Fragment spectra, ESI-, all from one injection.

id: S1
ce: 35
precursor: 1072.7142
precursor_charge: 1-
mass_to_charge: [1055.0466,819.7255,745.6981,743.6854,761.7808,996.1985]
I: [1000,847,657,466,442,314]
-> Best ion formula, uncertain: C55H101F3NO15-. This ion alone may not settle the call. Confidence 0.73. Elutes at 101.1 min.

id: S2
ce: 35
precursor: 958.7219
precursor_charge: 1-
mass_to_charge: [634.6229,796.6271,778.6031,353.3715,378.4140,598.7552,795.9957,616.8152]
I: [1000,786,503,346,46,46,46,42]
ann: [null,"C46H86NO9- loss of C7H14O4","C42H84NO11- loss of C11H16O2",null,"C26H52N-",null,null,null]
-> Probably Hex2Cer 41:1;O2, C53H101NO13, as [M-H]-. Confidence 0.74. Elutes at 101.1 min.

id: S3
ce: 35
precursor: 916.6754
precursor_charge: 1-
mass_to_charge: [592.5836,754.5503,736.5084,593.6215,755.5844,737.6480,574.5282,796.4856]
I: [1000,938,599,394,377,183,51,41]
ann: [null,"C42H76NO10- loss of C8H18O3",null,"C40H81O2-",null,"C49H85O4- loss of CH9NO9",null,null]
-> Best ion formula, uncertain: C50H94NO13-. This scan alone may not settle the call. Confidence 0.73. Elutes at 99.8 min.

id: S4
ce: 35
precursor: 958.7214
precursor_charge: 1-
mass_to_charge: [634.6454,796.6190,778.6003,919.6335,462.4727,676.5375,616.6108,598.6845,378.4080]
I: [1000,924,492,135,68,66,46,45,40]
ann: ["C42H84NO2-","C42H86NO12- loss of C11H14O","C42H84NO11- loss of C11H16O2",null,"C31H60NO-","C37H74NO9-",null,null,"C26H52N-"]
-> A weak lead: Hex2Cer 41:1;O2, C53H101NO13, [M-H]-. This scan alone may not settle the call. Confidence 0.69. Elutes at 99.7 min.

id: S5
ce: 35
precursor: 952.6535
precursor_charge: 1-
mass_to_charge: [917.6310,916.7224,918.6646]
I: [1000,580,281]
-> A weak lead: Hex2Cer 38:1;O2, C50H95NO13, [M+Cl]-. This ion alone may not settle the call. Confidence 0.68. Elutes at 99.7 min.

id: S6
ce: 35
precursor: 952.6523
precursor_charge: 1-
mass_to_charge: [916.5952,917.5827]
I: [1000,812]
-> Best ion formula, uncertain: C50H95ClNO13-. This ion alone may not settle the call. Much of the strong signal is not assigned to this ion. Elutes at 100.1 min.

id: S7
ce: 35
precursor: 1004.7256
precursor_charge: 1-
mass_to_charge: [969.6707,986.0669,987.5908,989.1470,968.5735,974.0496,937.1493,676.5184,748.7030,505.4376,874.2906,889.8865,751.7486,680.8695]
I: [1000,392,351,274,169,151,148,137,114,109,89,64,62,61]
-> Best ion formula, uncertain: C54H102NO15-. This ion alone may not settle the call. Much of the strong signal is not assigned to this ion. Elutes at 101.0 min.

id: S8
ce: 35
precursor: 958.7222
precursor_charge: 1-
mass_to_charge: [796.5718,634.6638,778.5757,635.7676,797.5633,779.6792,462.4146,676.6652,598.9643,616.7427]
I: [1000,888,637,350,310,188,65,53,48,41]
ann: [null,null,"C41H80NO12- loss of C12H20O",null,null,"C48H91O7- loss of C5H9NO6",null,"C44H86NO3-",null,null]
-> A weak lead: Hex2Cer 41:1;O2, C53H101NO13, [M-H]-. This scan alone may not settle the call. Confidence 0.69. Elutes at 101.0 min.

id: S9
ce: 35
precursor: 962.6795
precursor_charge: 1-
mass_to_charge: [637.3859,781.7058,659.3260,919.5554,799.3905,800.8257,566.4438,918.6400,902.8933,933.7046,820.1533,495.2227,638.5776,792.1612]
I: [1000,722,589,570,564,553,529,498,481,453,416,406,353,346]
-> Best ion formula, uncertain: C51H96NO15-. Much of the strong signal is not assigned to this ion. Elutes at 100.9 min.

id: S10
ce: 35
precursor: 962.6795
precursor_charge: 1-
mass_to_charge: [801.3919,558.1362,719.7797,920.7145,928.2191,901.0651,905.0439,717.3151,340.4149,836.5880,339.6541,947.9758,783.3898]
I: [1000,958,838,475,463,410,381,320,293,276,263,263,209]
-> Best ion formula, uncertain: C51H96NO15-. This ion alone may not settle the call. Much of the strong signal is not assigned to this ion. Elutes at 100.0 min.

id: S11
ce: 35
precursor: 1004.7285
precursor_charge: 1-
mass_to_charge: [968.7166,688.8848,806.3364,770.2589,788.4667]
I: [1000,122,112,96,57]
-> Best ion formula, uncertain: C54H102NO15-. Elutes at 100.0 min.

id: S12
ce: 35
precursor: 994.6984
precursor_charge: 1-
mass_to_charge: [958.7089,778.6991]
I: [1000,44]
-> Best ion formula, uncertain: C53H101ClNO13-. This ion alone may not settle the call. Much of the strong signal is not assigned to this ion. Elutes at 101.0 min.

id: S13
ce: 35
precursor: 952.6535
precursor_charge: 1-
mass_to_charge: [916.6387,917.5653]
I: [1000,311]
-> Best ion formula, uncertain: C50H95ClNO13-. This ion alone may not settle the call. Elutes at 99.7 min.

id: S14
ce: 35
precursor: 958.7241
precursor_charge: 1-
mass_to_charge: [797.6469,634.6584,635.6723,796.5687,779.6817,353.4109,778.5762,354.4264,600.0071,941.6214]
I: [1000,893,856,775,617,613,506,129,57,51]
ann: ["C47H89O9- loss of C6H11NO4",null,"C43H87O2-",null,"C48H91O7- loss of C5H9NO6",null,"C41H80NO12- loss of C12H20O",null,null,null]
-> A weak lead: Hex2Cer 41:1;O2, C53H101NO13, [M-H]-. This scan alone may not settle the call. Confidence 0.69. Elutes at 99.8 min.

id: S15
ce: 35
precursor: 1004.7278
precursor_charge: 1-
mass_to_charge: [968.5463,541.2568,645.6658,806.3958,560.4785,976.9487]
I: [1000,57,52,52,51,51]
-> Best ion formula, uncertain: C54H102NO15-. Much of the strong signal is not assigned to this ion. Elutes at 100.8 min.

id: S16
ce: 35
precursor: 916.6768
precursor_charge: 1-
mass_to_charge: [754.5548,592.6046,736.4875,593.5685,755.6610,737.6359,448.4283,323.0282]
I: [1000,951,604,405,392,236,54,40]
ann: ["C42H76NO10- loss of C8H18O3","C39H78NO2-","C37H70NO13- loss of C13H24",null,"C49H87O5- loss of CH7NO8","C45H85O7- loss of C5H9NO6",null,null]
-> A weak lead: Hex2Cer 38:1;O2, C50H95NO13, [M-H]-. Confidence 0.67. Elutes at 99.8 min.

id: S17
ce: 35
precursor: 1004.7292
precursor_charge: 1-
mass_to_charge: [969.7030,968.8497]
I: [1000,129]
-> Best ion formula, uncertain: C54H102NO15-. Confidence 0.55. Elutes at 99.8 min.

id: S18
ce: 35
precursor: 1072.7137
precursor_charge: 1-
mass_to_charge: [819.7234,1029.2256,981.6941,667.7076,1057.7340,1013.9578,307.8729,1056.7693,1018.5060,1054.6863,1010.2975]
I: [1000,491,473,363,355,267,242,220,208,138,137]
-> A weak lead: Hex2Cer 41:1;O2, C53H101NO13, [M+CF3COO]-. This ion alone may not settle the call. Confidence 0.69. Elutes at 101.1 min.

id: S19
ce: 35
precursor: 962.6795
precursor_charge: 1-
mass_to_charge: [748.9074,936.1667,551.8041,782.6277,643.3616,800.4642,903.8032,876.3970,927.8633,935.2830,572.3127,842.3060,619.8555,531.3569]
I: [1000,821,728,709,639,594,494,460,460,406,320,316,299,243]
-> Best ion formula, uncertain: C51H96NO15-. This ion alone may not settle the call. Much of the strong signal is not assigned to this ion. Elutes at 100.0 min.

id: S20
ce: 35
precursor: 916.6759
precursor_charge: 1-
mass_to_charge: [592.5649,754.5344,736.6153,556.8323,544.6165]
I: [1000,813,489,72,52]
ann: ["C38H74NO3-","C38H76NO13- loss of C12H18","C44H82NO7- loss of C6H12O6",null,null]
-> Likely formula C50H95NO13 ([M-H]-, ion C50H94NO13-). Confidence 0.74. Elutes at 100.1 min.

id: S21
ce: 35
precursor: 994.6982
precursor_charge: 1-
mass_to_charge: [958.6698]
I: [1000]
ann: ["C53H97ClNO11- loss of 2 H2O"]
-> A weak lead: Hex2Cer 41:1;O2, C53H101NO13, [M+Cl]-. This ion alone may not settle the call. Confidence 0.68. Elutes at 101.1 min.

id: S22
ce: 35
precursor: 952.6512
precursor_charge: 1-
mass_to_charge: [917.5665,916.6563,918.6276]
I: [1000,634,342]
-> Best ion formula, uncertain: C50H95ClNO13-. This ion alone may not settle the call. Much of the strong signal is not assigned to this ion. Elutes at 99.7 min.

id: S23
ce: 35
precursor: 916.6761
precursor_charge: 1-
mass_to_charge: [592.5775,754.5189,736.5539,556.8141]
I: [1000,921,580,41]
ann: [null,null,"C39H78NO11- loss of C11H16O2",null]
-> Best ion formula, uncertain: C50H94NO13-. This scan alone may not settle the call. Confidence 0.73. Elutes at 100.0 min.

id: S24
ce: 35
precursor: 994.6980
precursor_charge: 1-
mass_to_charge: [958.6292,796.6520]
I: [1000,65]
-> Best ion formula, uncertain: C53H101ClNO13-. This ion alone may not settle the call. Much of the strong signal is not assigned to this ion. Elutes at 101.0 min.

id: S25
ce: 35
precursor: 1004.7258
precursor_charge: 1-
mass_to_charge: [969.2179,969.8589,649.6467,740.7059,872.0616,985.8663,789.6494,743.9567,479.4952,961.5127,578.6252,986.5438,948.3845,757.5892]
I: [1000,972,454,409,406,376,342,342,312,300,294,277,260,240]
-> Best ion formula, uncertain: C54H102NO15-. Much of the strong signal is not assigned to this ion. Elutes at 101.0 min.

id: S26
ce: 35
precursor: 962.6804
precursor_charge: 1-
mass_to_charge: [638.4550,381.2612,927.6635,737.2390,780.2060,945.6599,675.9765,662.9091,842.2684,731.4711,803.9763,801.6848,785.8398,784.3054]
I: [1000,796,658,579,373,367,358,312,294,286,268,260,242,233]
ann: [null,null,null,null,null,"C51H93O15- loss of NH3",null,null,null,null,null,"C47H93O9- loss of C4H3NO6",null,null]
-> Best ion formula, uncertain: C51H96NO15-. This ion alone may not settle the call. Confidence 0.73. Elutes at 100.1 min.

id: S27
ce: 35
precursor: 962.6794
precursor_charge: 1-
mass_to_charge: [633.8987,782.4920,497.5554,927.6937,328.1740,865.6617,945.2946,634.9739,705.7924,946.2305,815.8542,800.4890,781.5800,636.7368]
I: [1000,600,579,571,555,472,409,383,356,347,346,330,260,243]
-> Best ion formula, uncertain: C51H96NO15-. This ion alone may not settle the call. Much of the strong signal is not assigned to this ion. Elutes at 100.1 min.

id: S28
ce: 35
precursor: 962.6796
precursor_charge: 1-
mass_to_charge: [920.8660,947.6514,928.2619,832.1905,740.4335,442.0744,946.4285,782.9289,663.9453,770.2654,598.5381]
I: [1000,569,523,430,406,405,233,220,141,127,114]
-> Best ion formula, uncertain: C51H96NO15-. This ion alone may not settle the call. Much of the strong signal is not assigned to this ion. Elutes at 100.0 min.

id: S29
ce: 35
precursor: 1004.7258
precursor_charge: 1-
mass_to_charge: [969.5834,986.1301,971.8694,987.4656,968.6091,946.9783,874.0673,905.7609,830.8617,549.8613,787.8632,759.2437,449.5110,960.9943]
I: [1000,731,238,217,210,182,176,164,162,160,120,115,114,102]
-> Best ion formula, uncertain: C54H102NO15-. This ion alone may not settle the call. Much of the strong signal is not assigned to this ion. Elutes at 101.1 min.

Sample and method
Listed for the study as a whole: food metagenome, blank sample
MS platform: LTQ-FT (Thermo Fisher Scientific)
Run details: organism: food metagenome; food: Cheese (Parmesan)
Study: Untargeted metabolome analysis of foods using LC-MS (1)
